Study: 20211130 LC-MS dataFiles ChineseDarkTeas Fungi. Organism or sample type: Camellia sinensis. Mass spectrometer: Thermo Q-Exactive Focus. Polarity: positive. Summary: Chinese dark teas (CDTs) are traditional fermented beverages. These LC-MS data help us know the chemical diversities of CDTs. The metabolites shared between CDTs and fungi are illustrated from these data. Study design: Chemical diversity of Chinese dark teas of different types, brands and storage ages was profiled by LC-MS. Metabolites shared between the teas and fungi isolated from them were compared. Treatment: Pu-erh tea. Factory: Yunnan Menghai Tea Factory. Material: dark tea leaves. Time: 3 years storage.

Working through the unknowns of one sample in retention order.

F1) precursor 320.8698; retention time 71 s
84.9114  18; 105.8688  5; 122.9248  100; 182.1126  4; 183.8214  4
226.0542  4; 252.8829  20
Reads as inorganic or metal-containing ion. (p = 0.65)

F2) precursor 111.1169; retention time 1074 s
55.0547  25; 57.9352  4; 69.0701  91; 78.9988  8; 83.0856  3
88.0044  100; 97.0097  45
Composition C8H15+; not identified further. Some main peaks are unassigned, so the spectrum may be mixed.

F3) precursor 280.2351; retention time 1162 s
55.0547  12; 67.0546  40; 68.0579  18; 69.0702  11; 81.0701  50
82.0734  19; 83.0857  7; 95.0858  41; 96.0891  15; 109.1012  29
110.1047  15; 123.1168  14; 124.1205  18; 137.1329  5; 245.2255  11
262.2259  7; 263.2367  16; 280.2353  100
Composition C18H31O2+; not identified further. Class: Fatty Acyls. What was isolated is the M+1 isotope of that ion. (p = 0.97)

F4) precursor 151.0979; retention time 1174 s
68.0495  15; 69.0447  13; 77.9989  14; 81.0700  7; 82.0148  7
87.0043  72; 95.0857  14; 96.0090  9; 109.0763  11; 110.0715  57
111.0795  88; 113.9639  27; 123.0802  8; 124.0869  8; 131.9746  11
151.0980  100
Composition C7H11N4+; not identified further. A better scan would help confirm this. (p = 0.92).
Annotated peaks: 68.0495 = C4H6N+ loss of C3H5N3; 69.0447 = C3H5N2+ loss of C4H6N2; 109.0763 = C6H9N2+ loss of CH2N2; 110.0715 = C5H8N3+ loss of C2H3N; 124.0869 = C6H10N3+ loss of HCN; 151.0980 = precursor

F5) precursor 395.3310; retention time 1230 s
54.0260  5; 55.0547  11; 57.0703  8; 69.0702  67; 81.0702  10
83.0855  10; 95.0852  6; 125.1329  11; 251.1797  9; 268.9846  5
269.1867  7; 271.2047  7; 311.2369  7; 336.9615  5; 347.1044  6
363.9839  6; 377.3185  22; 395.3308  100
Ion C28H43O+, likely [M+H]+ of C28H42O; structure open. Class: Steroids and steroid derivatives. (p = 0.73).
Chance of each structure: CC(C)C(C)C=CC(C)C1CC=C2C3=C(CCC21C)C1(C)CCC(O)CC1=CC3 as [M+H]+ 34%; Cerevisterol, CC(C)C(C)C=CC(C)C1CCC2C3=CC(O)C4(O)CC(O)CCC4(C)C3CCC21C as [M+H-2H2O]+ 14%; not listed 52%
Annotated peaks: 55.0547 = C4H7+; 57.0703 = C4H9+; 69.0702 = C5H9+; 81.0702 = C6H9+; 83.0855 = C6H11+; 95.0852 = C7H11+; 125.1329 = C9H17+; 251.1797 = C19H23+; 311.2369 = C22H31O+ loss of C6H12; 395.3308 = precursor
